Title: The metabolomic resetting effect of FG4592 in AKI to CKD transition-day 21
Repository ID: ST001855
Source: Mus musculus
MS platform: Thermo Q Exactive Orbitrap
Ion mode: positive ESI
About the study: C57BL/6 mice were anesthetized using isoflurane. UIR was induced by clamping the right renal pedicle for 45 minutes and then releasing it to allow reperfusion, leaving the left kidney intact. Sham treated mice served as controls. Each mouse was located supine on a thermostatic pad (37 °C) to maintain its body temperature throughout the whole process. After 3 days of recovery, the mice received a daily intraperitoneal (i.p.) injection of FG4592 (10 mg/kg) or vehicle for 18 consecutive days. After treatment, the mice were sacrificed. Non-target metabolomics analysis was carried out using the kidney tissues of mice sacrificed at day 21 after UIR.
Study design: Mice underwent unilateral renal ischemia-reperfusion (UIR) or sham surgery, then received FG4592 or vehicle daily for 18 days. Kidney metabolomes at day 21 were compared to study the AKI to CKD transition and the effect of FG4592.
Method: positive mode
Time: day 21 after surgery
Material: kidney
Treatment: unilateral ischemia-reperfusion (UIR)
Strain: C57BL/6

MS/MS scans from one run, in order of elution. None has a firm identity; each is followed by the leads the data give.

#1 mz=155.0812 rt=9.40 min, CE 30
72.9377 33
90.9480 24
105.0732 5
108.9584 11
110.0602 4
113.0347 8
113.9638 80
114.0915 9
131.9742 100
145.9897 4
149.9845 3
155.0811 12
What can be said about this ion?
Best ion formula, uncertain: C7H11N2O2+. Another ion of the same compound would help confirm this. Some main peaks are unassigned, so the spectrum may be mixed. The spectrum may be mixed.

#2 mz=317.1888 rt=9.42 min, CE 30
97.0112 4
102.0916 8 C5H12NO+
132.0113 7 C4H6NO2S+
137.0416 6 C8H9S+
149.1324 3
177.1273 10 C12H17O+
196.1695 100 C12H22NO+
197.1729 7
211.1156 9 C12H19OS+
237.1307 27 C14H21OS+
254.1568 51
271.1840 12 C14H27N2OS+
272.1669 30
299.1286 16
300.1312 3
300.1631 29 C15H26NO3S+
317.1893 39 precursor
What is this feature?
C15H29N2O3S+; most likely C15H28N2O3S as [M+H]+. No structure assigned. Class: Carboxylic acids and derivatives. Estimated probability 0.76.

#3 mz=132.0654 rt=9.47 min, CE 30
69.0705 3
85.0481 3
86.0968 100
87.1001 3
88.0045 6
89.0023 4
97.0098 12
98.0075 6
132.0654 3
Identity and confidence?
Best ion formula, uncertain: C5H10NO3+. Some main peaks are unassigned, so the spectrum may be mixed. The spectrum may be mixed.

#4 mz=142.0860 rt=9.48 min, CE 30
79.0183 15 C5H3O+
88.0235 20
97.0287 5 C5H5O2+
100.0760 100 C5H10NO+
101.0792 10
102.0552 4 C4H8NO2+
102.0915 11
120.0237 19
125.0233 13
142.0863 5 precursor
Best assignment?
C7H12NO2+; most likely C7H11NO2 as [M+H]+. No structure assigned. Estimated probability 0.80. The spectrum may be mixed.

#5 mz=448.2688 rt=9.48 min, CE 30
58.0659 1 C3H8N+
72.0813 1 C4H10N+
90.0917 5 C4H12NO+
135.0803 7 C9H11O+
173.0961 1 C12H13O+
191.1066 1 C12H15O2+
209.1169 7 C12H17O3+
448.2690 100 precursor
Annotation?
Best ion formula, uncertain: C25H38NO6+. Estimated probability 0.85.
Candidates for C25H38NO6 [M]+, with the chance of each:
  CC(C)(c1ccc(OCC(O)CO)cc1)c1ccc(OCC(O)C[N+](C)(C)CCO)cc1 (in silico): 17%
  not listed: 83%

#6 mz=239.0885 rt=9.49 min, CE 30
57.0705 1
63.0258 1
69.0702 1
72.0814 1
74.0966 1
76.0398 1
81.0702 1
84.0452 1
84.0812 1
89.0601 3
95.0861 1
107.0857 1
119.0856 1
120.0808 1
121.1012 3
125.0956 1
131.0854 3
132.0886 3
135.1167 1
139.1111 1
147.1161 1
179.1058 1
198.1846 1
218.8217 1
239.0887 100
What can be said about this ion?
By mass alone: 120.0808 C8H10N+, 107.0857 C8H11+, 95.0861 C7H11+, 89.0601 C4H9O2+, 81.0702 C6H9+, 76.0398 C2H6NO2+, 69.0702 C5H9+, 57.0705 C4H9+. Possible markers: 120.0808 (phenylalanine immonium), 89.0601 (polyethylene glycol unit). No formula scored well. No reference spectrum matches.

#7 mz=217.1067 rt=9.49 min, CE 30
55.0550 5 C4H7+
83.0496 9 C5H7O+
83.0860 3
85.0652 4 C5H9O+
89.0601 20 C4H9O2+
101.0600 13 C5H9O2+
111.0442 54 C6H7O2+
129.0546 27 C6H9O3+
146.9612 5
151.9378 4
153.9371 6
155.0701 94 C8H11O3+
156.0733 5
173.0807 100 C8H13O4+
174.0840 4
176.9717 9
194.9824 10
199.0963 8 C10H15O4+
217.1068 67 precursor
Identity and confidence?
[M+H]+ of C10H16O5; best candidate, uncertain: Lactone G (AA-DEG), O=C1CCCCC(=O)OCCOCCO1. Estimated probability 0.62.
Candidates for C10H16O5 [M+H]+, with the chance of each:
  Lactone G (AA-DEG), O=C1CCCCC(=O)OCCOCCO1: 62%
  not listed: 38%

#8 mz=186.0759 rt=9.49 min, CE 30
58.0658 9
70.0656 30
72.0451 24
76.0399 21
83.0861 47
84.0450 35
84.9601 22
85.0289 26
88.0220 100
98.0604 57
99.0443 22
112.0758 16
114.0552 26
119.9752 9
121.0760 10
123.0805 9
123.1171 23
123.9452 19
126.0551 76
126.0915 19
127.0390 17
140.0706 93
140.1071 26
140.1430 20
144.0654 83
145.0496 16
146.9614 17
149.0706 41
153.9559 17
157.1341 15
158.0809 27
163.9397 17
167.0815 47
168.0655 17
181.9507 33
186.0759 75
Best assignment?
Mass differences fit C2H2O to 144.0654, CH2O2 to 140.0706, C2H4O2 to 126.0551. By mass alone: 168.0655 C8H10NO3+, 144.0654 C6H10NO3+, 140.0706 C7H10NO2+, 127.0390 C6H7O3+, 126.0915 C7H12NO+, 126.0551 C6H8NO2+, 123.0805 C8H11O+, 121.0760 C7H9N2+, 114.0552 C5H8NO2+, 112.0758 C6H10NO+, 99.0443 C5H7O2+, 98.0604 C5H8NO+, 85.0289 C4H5O2+, 84.0450 C4H6NO+, 83.0861 C6H11+, 76.0399 C2H6NO2+, 72.0451 C3H6NO+, 70.0656 C4H8N+. Possible markers: 84.0450 (glutamate or glutamine fragment), 70.0656 (proline immonium). No formula scored well. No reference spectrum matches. The spectrum may be mixed.

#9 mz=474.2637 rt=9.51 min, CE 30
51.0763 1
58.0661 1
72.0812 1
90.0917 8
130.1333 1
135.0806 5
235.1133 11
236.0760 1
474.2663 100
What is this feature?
By mass alone: 135.0806 C9H11O+, 90.0917 C4H12NO+, 72.0812 C4H10N+. No formula scored well. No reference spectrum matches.

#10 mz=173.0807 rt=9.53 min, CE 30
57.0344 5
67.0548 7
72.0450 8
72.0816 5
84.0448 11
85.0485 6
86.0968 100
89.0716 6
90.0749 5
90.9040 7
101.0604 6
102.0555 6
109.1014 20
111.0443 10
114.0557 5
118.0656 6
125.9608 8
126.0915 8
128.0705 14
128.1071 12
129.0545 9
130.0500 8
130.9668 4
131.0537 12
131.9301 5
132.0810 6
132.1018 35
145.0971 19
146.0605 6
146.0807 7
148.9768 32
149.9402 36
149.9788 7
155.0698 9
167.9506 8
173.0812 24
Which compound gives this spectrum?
By mass alone: 130.0500 C5H8NO3+, 129.0545 C6H9O3+, 128.0705 C6H10NO2+, 114.0557 C5H8NO2+, 111.0443 C6H7O2+, 102.0555 C4H8NO2+, 101.0604 C5H9O2+, 67.0548 C5H7+. No formula scored well. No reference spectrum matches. The spectrum may be mixed.

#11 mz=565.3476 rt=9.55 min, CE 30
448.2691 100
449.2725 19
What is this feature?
No formula scored well. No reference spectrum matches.

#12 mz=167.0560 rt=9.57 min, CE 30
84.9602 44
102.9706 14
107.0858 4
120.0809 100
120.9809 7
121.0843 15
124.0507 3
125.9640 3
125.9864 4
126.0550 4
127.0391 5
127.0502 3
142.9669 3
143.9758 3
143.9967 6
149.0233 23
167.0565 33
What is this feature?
Best ion formula, uncertain: C6H7N4O2+. The call may need more than this one scan. Some main peaks are unassigned, so the spectrum may be mixed. The spectrum may be mixed.

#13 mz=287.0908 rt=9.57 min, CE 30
131.0489 9 C9H7O+
175.0862 25
183.0288 100 C8H7O5+
184.0316 4
186.0158 7
230.0926 27
241.0013 3
287.0907 57 precursor
What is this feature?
C16H15O5+; most likely C16H14O5 as [M+H]+. No structure assigned. A better scan would help confirm this. Estimated probability 0.89.

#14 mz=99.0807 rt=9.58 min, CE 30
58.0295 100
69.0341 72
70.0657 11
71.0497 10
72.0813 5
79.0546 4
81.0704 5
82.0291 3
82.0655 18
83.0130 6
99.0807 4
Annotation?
By mass alone: 71.0497 C4H7O+, 70.0657 C4H8N+, 69.0341 C4H5O+. No formula scored well. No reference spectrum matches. The spectrum may be mixed.

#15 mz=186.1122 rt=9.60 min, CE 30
55.0550 13 C4H7+
55.9351 13
69.0703 11 C5H9+
70.0657 15 C4H8N+
71.0496 6 C4H7O+
76.0398 58 C2H6NO2+
83.0859 76 C6H11+
84.0448 21 C4H6NO+
84.9601 15
85.0288 20 C4H5O2+
88.0219 73
93.0700 5 C7H9+
98.0605 33 C5H8NO+
99.0444 16 C5H7O2+
111.0807 24 C7H11O+
112.0758 6 C6H10NO+
114.0549 19 C5H8NO2+
119.9753 5
123.1169 19
123.9453 12
126.0549 52 C6H8NO2+
126.0914 10 C7H12NO+
127.0390 7 C6H7O3+
137.0710 5
140.0704 64 C7H10NO2+
140.1066 38 C8H14NO+
140.1428 14
144.0654 65 C6H10NO3+
145.0495 7
146.9609 19
149.0704 25
158.0810 15 C7H12NO3+
163.9398 6
167.0813 25
181.9501 19
186.1123 100 precursor
What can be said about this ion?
C9H16NO3+; most likely C9H15NO3 as [M+H]+. No structure assigned. Class: Carboxylic acids and derivatives. Estimated probability 0.82. The spectrum may be mixed.
Candidates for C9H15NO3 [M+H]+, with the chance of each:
  N-[(3E)-hept-3-enoyl]glycine, CCCC=CCC(=O)NCC(=O)O: 15%
  not listed: 85%

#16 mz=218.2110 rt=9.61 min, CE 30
57.0705 1 C4H9+
70.0657 1 C4H8N+
71.0860 1 C5H11+
88.0760 4 C4H10NO+
102.0915 1 C5H12NO+
106.0864 4 C4H12NO2+
200.2006 4 C12H26NO+
218.2111 100 precursor
Best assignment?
[M+H]+ of C12H27NO2; best candidate, uncertain: 2-[2-hydroxyethyl(octyl)amino]ethanol, CCCCCCCCN(CCO)CCO. Class: Organonitrogen compounds. Estimated probability 0.59.
Candidates, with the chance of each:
  2-[2-hydroxyethyl(octyl)amino]ethanol, CCCCCCCCN(CCO)CCO as [M+H]+: 59%
  Dodecanoic acid, CCCCCCCCCCCC(=O)O as [M+NH4]+: 7%
  not listed: 34%
